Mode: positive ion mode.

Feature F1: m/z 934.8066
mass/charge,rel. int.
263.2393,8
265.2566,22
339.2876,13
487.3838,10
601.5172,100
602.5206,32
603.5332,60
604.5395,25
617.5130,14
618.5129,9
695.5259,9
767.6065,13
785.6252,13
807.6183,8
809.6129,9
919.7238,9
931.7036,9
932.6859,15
Fragment formulas: 617.5130 C39H69O5+, 603.5332 C39H71O4+, 601.5172 C39H69O4+, 339.2876 C21H39O3+. Ion formula probably C57H108NO8+. RT 724 s.

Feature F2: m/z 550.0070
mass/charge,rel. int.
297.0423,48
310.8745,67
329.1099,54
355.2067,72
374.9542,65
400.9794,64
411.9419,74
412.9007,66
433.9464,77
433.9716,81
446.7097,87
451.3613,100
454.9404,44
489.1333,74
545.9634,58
Likely inorganic or metal-containing ion. RT 772 s.

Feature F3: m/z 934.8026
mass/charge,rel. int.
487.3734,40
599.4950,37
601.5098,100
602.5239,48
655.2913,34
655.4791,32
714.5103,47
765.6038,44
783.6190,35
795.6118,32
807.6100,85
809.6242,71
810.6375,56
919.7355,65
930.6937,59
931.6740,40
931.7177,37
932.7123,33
Ion formula probably C57H108NO8+. A better scan would help confirm this. Much of the strong signal is not assigned to this ion. RT 715 s.

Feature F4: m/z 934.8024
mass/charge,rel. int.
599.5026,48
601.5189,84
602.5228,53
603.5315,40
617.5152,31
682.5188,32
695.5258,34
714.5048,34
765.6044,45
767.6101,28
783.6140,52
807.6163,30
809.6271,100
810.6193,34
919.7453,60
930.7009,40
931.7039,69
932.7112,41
Ion formula probably C57H108NO8+. A better scan would help confirm this. Much of the strong signal is not assigned to this ion. RT 713 s.

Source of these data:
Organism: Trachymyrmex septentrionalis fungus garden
MS platform: maXis
Sample metadata: extract: dichloromethane/methanol; method: C18 reversed phase, ESI, maXis Q-TOF; material: fungus garden
Project: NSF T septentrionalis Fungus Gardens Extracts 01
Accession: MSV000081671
